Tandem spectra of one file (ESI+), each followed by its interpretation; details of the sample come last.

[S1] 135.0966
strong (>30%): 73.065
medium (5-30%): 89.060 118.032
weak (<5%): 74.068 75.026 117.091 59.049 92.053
Formula: undetermined. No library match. Retention 6.9 min.

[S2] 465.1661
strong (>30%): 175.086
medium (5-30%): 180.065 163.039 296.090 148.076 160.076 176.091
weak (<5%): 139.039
Formula candidates: C25H25N2O7+ 0.19. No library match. Retention 6.9 min.

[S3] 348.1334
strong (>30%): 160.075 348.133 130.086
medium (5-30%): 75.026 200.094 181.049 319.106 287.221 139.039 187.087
Fragments with one fitting formula: 139.039 C7H7O3+, 130.086 C6H12NO2+. Formula candidates: C20H18N3O3+ 0.36. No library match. Retention 7.0 min.

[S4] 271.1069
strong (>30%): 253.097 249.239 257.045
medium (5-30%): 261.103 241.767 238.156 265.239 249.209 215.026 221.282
Best ion formula, uncertain: C15H15N2O3+. Much of the strong signal is not assigned to this ion. Retention 7.0 min.

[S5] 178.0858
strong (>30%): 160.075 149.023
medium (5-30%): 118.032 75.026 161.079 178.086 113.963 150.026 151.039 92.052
Ion C10H12NO2+, likely [M+H]+ of C10H11NO2; structure open. Much of the strong signal is not assigned to this ion. Retention 7.0 min.

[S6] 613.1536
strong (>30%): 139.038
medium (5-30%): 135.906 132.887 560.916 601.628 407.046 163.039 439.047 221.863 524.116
Best ion formula, uncertain: C30H29O14+. (p = 0.67). Retention 7.0 min.
Peaks:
- 407.046 C14H15O14+
- 163.039 C9H7O3+
- 139.038 C7H7O3+
Structure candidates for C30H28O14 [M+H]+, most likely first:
- Oc1cc(O)c(CC(O)C(c2cc(O)c(O)c(O)c2)c2c(O)cc3c(c2O)CC(O)C(c2cc(O)c(O)c(O)c2)O3)c(O)c1 11%
- Oc1cc(O)c(CC(O)C(c2cc(O)c(O)c(O)c2)c2c(O)cc(O)c3c2OC(c2cc(O)c(O)c(O)c2)C(O)C3)c(O)c1 6%
- other 83%

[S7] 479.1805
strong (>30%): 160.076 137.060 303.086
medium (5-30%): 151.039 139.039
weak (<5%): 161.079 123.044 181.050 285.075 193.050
Formula candidates: C26H27N2O7+ 0.53; C18H31N4O9S+ 0.09. The first would be C26H26N2O7 as [M+H]+. Assuming C26H27N2O7+: peaks explained: 303.086 C16H15O6+, 160.076 C10H10NO+, 151.039 C8H7O3+, 139.039 C7H7O3+, 137.060 C8H9O2+. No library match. Retention 7.0 min.

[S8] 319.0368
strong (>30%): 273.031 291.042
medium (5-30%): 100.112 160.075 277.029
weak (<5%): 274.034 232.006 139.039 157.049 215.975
Precursor loses CO to 291.042, CH2O2 to 273.031. Fragments with one fitting formula: 100.112 C6H14N+. Formula: undetermined. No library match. Retention 7.0 min.

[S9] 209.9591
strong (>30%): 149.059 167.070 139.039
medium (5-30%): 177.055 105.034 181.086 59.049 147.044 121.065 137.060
Formula: undetermined. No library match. Retention 7.1 min.

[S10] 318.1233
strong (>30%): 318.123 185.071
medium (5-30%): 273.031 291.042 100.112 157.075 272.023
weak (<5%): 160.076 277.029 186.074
Best ion formula, uncertain: C19H16N3O2+. Retention 7.1 min.

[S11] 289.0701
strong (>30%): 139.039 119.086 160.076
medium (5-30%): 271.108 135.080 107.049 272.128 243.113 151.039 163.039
Ion C15H13O6+, likely [M+H]+ of C15H12O6; structure open. Retention 7.1 min.

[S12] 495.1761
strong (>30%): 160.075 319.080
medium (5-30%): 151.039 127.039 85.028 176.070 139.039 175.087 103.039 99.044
Fragments with one fitting formula: 127.039 C6H7O3+, 103.039 C4H7O3+, 85.028 C4H5O2+. Formula candidates: C26H27N2O8+ 0.27. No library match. Retention 7.1 min.

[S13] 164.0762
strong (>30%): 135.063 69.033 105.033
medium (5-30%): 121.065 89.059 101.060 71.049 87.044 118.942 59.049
Formula: undetermined. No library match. Retention 7.1 min.

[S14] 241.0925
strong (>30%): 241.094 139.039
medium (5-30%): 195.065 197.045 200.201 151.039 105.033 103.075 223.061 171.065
Fragments with one fitting formula: 103.075 C5H11O2+. Formula: undetermined. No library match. Retention 7.1 min.

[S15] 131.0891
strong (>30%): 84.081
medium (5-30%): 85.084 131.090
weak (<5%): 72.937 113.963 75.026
Ion C6H12NO2+, likely [M+H]+ of C6H11NO2; structure open. Likely class: Carboxylic acids and derivatives. What was isolated is the M+1 isotope of that ion. (p = 0.89). Retention 7.1 min.

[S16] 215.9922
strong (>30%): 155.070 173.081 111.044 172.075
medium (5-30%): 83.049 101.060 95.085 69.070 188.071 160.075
Formula: undetermined. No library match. Retention 7.2 min.

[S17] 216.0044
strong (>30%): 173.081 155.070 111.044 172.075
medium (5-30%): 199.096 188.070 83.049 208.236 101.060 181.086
Formula: undetermined. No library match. Retention 7.2 min.

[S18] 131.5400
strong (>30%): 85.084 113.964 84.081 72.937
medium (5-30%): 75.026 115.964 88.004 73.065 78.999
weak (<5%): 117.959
Formula: undetermined. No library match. Retention 7.2 min.

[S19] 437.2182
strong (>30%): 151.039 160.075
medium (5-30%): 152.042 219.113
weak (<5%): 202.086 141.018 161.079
Best ion formula, uncertain: C24H29N4O4+. (p = 0.63). Retention 7.2 min.
Peaks:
- 219.113 C12H15N2O2+
- 202.086 C12H12NO2+
- 160.075 C10H10NO+
- 151.039 C8H7O3+
- 141.018 C6H5O4+

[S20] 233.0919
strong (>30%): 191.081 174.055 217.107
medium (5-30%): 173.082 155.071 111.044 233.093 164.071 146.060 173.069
Ion C12H13N2O3+, likely [M+H]+ of C12H12N2O3; structure open. (p = 0.73). Retention 7.2 min.
Peaks:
- 233.093 C12H13N2O3+ (precursor)
- 191.081 C10H11N2O2+ (loss of C2H2O)
- 174.055 C10H8NO2+ (loss of C2H5NO)
- 173.082 C11H11NO+•
- 164.071 C9H10NO2+ (loss of C3H3NO)
- 155.071 C8H11O3+ (loss of C4H2N2)
- 146.060 C9H8NO+ (loss of C3H5NO2)
- 111.044 C6H7O2+ (loss of C6H6N2O)

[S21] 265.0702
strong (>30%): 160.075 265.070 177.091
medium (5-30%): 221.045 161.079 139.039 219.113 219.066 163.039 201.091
Ion formula C13H13O6+; adduct and structure open. A better scan would help confirm this. Much of the strong signal is not assigned to this ion. Retention 7.2 min.

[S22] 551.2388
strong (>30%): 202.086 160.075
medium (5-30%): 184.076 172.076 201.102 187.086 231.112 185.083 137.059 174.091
Formula candidates: C30H35N2O8+ 0.10. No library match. Retention 7.2 min.

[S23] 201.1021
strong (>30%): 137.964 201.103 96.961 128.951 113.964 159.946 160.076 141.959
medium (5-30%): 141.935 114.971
Best ion formula, uncertain: C12H13N2O+. Much of the strong signal is not assigned to this ion. Retention 7.2 min.

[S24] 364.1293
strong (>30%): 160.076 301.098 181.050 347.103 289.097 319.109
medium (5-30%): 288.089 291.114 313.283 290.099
Precursor loses NH3 to 347.103, CH3NO to 319.109, C2H5NO2 to 289.097. Formula candidates: C15H23N3NaO4S+ 0.64. The first would be C15H23N3O4S as [M+Na]+. Assuming C15H23N3NaO4S+: peaks explained: 347.103 C15H20N2NaO4S+, 319.109 C14H20N2NaO3S+, 301.098 C14H18N2NaO2S+, 289.097 C13H18N2NaO2S+, 181.050 C9H9O4+, 160.076 C10H10NO+. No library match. Retention 7.2 min.

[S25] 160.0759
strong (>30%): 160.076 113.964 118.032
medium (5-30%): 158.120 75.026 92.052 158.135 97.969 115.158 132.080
Best ion formula, uncertain: C10H10NO+. Possibly formed in the source. Much of the strong signal is not assigned to this ion. Retention 7.3 min.

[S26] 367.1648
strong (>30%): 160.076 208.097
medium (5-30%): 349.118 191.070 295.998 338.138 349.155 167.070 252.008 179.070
Ion C21H23N2O4+, likely [M+H]+ of C21H22N2O4; structure open. (p = 0.82). Retention 7.3 min.
Peaks:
- 349.155 C21H21N2O3+ (loss of H2O)
- 338.138 C20H20NO4+ (loss of CH3N)
- 208.097 C11H14NO3+ (loss of C10H9NO)
- 191.070 C11H11O3+ (loss of C10H12N2O)
- 179.070 C10H11O3+ (loss of C11H12N2O)
- 167.070 C9H11O3+
- 160.076 C10H10NO+

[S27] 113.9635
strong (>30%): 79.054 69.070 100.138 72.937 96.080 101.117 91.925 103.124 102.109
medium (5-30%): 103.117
Formula: undetermined. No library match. Retention 7.3 min.

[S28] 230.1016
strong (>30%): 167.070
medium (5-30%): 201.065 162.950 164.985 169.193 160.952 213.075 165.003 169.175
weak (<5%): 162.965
Best ion formula, uncertain: C10H16NO5+. (p = 0.78). Retention 7.4 min.
Peaks:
- 213.075 C10H13O5+ (loss of NH3)
- 167.070 C9H11O3+ (loss of CH5NO2)

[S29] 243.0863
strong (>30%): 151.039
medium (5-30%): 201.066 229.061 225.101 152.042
Ion C11H15O6+, likely [M+H]+ of C11H14O6; structure open. Likely class: Benzene and substituted derivatives. (p = 0.83). Retention 7.4 min.
Peaks:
- 151.039 C8H7O3+ (loss of C3H8O3)
Structure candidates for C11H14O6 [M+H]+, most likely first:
- Hydroxypropan-2', 3'-diol orsellinate, Cc1cc(O)cc(O)c1C(=O)OCC(O)CO 13%
- 2-(2,4-dihydroxy-6-methylbenzoyl)-glycerol, Cc1cc(O)cc(O)c1C(=O)OC(CO)CO 4%
- other 83%

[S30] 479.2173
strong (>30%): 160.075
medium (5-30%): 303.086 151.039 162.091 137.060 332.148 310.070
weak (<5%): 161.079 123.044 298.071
Formula candidates: C27H31N2O6+ 0.49. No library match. Retention 7.4 min.

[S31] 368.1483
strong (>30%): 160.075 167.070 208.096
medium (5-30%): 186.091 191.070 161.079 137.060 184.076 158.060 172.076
Best ion formula, uncertain: C21H22NO5+. (p = 0.53). Retention 7.4 min.
Peaks:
- 208.096 C11H14NO3+ (loss of C10H8O2)
- 191.070 C11H11O3+ (loss of C10H11NO2)
- 186.091 C12H12NO+ (loss of C9H10O4)
- 184.076 C12H10NO+ (loss of C9H12O4)
- 172.076 C11H10NO+ (loss of C10H12O4)
- 167.070 C9H11O3+
- 160.075 C10H10NO+
- 158.060 C10H8NO+
- 137.060 C8H9O2+

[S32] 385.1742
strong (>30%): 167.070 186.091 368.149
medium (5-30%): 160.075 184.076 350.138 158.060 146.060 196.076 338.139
Ion C21H25N2O5+, likely [M+H]+ of C21H24N2O5; structure open. (p = 0.83). Retention 7.4 min.
Peaks:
- 368.149 C21H22NO5+ (loss of NH3)
- 350.138 C21H20NO4+ (loss of H2O + NH3)
- 338.139 C20H20NO4+ (loss of CH5NO)
- 196.076 C13H10NO+ (loss of C8H15NO4)
- 186.091 C12H12NO+ (loss of C9H13NO4)
- 184.076 C12H10NO+
- 167.070 C9H11O3+
- 160.075 C10H10NO+
- 158.060 C10H8NO+
- 146.060 C9H8NO+

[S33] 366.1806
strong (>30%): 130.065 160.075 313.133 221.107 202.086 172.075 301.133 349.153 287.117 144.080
Tentatively NCCc1c(C(c2c[nH]c3ccccc23)C(O)CO)[nH]c2ccc(O)cc12 or a related isomer (C21H23N3O3, [M+H]+). Likely class: Indoles and derivatives. (p = 0.52). Retention 7.4 min.
Peaks:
- 349.153 C21H21N2O3+ (loss of NH3)
- 313.133 C21H17N2O+ (loss of 2 H2O + NH3)
- 301.133 C20H17N2O+ (loss of CH7NO2)
- 287.117 C19H15N2O+ (loss of C2H9NO2)
- 221.107 C15H13N2+ (loss of C6H11NO3)
- 202.086 C12H12NO2+ (loss of C9H12N2O)
- 172.075 C11H10NO+ (loss of C10H14N2O2)
- 160.075 C10H10NO+
- 144.080 C10H10N+
- 130.065 C9H8N+
Structure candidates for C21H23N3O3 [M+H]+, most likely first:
- NCCc1c(C(c2c[nH]c3ccccc23)C(O)CO)[nH]c2ccc(O)cc12 15%
- other 85%

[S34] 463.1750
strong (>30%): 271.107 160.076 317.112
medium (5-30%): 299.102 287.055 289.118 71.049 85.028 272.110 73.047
Fragments with one fitting formula: 85.028 C4H5O2+, 71.049 C4H7O+. Formula: undetermined. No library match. Retention 7.4 min.

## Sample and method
Organisms in the study include: Aspergillaceae sp., Meruliaceae sp.
Mass spectrometer: Q Exactive Plus
Extract: 50/50 methanol/water
Material: unwetted wood shavings
Dataset: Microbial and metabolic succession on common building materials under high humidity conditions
